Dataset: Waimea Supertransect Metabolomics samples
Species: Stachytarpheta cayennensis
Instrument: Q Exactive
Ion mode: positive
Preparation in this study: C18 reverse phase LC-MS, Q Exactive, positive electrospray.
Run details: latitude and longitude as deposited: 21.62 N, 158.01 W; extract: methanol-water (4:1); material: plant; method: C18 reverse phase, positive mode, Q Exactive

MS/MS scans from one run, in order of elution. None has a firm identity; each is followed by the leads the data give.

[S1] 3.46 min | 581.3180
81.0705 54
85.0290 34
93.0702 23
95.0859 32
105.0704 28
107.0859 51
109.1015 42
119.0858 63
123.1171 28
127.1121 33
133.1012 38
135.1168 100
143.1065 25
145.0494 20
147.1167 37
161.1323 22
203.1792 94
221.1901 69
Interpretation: Likely formula C27H48O13 ([M+H]+, ion C27H49O13+). Estimated probability 0.86.
Annotated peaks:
  221.1901 C15H25O+
  203.1792 C15H23+
  161.1323 C12H17+
  147.1167 C11H15+
  145.0494 C6H9O4+
  143.1065 C8H15O2+
  135.1168 C10H15+
  133.1012 C10H13+
  127.1121 C8H15O+
  123.1171 C9H15+
  119.0858 C9H11+
  109.1015 C8H13+
  107.0859 C8H11+
  105.0704 C8H9+
  95.0859 C7H11+
  93.0702 C7H9+
  85.0290 C4H5O2+
  81.0705 C6H9+

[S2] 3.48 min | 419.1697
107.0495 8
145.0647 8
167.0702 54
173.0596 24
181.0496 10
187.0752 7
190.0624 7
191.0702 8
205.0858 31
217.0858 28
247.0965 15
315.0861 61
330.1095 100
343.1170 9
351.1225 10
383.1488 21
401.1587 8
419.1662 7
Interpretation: Likely syringaresinol, COc1cc(C2OCC3C(c4cc(OC)c(O)c(OC)c4)OCC23)cc(OC)c1O or a close isomer (C22H26O8, [M+H]+). Estimated probability 0.79.
Annotated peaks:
  419.1662 C22H27O8+ (precursor)
  401.1587 C22H25O7+ loss of H2O
  383.1488 C22H23O6+ loss of 2 H2O
  351.1225 C21H19O5+ loss of CH8O3
  343.1170 C19H19O6+ loss of C3H8O2
  330.1095 C18H18O6+•
  315.0861 C17H15O6+ loss of C5H12O2
  247.0965 C14H15O4+ loss of C8H12O4
  217.0858 C13H13O3+
  205.0858 C12H13O3+
  191.0702 C11H11O3+
  187.0752 C12H11O2+
  181.0496 C9H9O4+
  173.0596 C11H9O2+
  167.0702 C9H11O3+
  145.0647 C10H9O+
  107.0495 C7H7O+
Ranked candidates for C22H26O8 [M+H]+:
  syringaresinol, COc1cc(C2OCC3C(c4cc(OC)c(O)c(OC)c4)OCC23)cc(OC)c1O: 0.50
  something else: 0.50

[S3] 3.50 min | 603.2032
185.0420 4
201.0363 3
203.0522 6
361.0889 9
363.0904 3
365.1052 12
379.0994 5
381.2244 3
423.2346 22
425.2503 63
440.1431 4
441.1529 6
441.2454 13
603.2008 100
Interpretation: Best ion formula, uncertain: C28H36NaO13+. A better scan would help confirm this.

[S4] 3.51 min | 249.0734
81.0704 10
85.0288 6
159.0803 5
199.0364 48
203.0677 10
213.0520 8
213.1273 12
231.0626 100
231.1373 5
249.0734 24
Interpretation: [M+Na]+ of C11H14O5; best candidate, uncertain: Genipin, COC(=O)C1=COC(O)C2C(CO)=CCC12. Class: Prenol lipids. Estimated probability 0.56.
Annotated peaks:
  249.0734 C11H14NaO5+ (precursor)
  231.0626 C11H12NaO4+ loss of H2O
  203.0677 C10H12NaO3+ loss of CH2O2
  85.0288 C4H5O2+ loss of C7H9NaO3
  81.0704 C6H9+ loss of C5H5NaO5
Ranked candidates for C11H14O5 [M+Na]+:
  Genipin, COC(=O)C1=COC(O)C2C(CO)=CCC12: 0.56
  COC(=O)C1=C2CCC(C)=C2C(O)OC1O: 0.07
  something else: 0.37

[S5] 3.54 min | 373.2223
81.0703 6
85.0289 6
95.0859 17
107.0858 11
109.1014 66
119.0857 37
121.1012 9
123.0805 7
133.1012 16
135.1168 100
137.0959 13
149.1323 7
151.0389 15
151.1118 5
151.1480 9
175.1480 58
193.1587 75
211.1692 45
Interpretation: Likely formula C19H32O7 ([M+H]+, ion C19H33O7+). Class: Fatty Acyls. Estimated probability 0.97.
Annotated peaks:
  211.1692 C13H23O2+ loss of C6H10O5
  193.1587 C13H21O+ loss of C6H12O6
  175.1480 C13H19+ loss of C6H14O7
  151.1480 C11H19+
  151.1118 C10H15O+
  151.0389 C8H7O3+
  149.1323 C11H17+
  137.0959 C9H13O+
  135.1168 C10H15+
  133.1012 C10H13+
  123.0805 C8H11O+
  121.1012 C9H13+
  119.0857 C9H11+
  109.1014 C8H13+
  107.0858 C8H11+
  95.0859 C7H11+
  85.0289 C4H5O2+
  81.0703 C6H9+
Ranked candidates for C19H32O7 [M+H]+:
  CC1=CC(=O)CC(C)(C)C1CCC(C)OC1OC(CO)C(O)C(O)C1O: 0.12
  something else: 0.88

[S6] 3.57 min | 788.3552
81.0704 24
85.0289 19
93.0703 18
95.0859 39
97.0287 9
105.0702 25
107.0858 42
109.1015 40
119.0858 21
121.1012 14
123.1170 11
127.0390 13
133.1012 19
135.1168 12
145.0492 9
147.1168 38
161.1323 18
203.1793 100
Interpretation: Small ions: 161.1323 C12H17+, 147.1168 C11H15+, 135.1168 C10H15+, 133.1012 C10H13+, 127.0390 C6H7O3+, 123.1170 C9H15+, 121.1012 C9H13+, 119.0858 C9H11+, 109.1015 C8H13+, 107.0858 C8H11+, 105.0702 C8H9+, 97.0287 C5H5O2+, 95.0859 C7H11+, 93.0703 C7H9+, 85.0289 C4H5O2+, 81.0704 C6H9+.

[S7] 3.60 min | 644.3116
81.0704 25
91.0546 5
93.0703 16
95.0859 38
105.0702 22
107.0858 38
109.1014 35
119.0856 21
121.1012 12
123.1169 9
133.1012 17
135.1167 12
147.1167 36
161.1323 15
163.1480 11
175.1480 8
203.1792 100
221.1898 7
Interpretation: Best ion formula, uncertain: C27H50NO16+. This ion alone may not settle the call. Estimated probability 0.75.
Annotated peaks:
  221.1898 C15H25O+
  203.1792 C15H23+
  175.1480 C13H19+
  163.1480 C12H19+
  161.1323 C12H17+
  147.1167 C11H15+
  135.1167 C10H15+
  133.1012 C10H13+
  123.1169 C9H15+
  121.1012 C9H13+
  119.0856 C9H11+
  109.1014 C8H13+
  107.0858 C8H11+
  105.0702 C8H9+
  95.0859 C7H11+
  93.0703 C7H9+
  91.0546 C7H7+
  81.0704 C6H9+

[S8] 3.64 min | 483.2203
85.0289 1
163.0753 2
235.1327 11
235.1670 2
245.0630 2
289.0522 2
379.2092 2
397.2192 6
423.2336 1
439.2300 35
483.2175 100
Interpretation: Formula candidates: C22H36NaO10+, score 0.12.
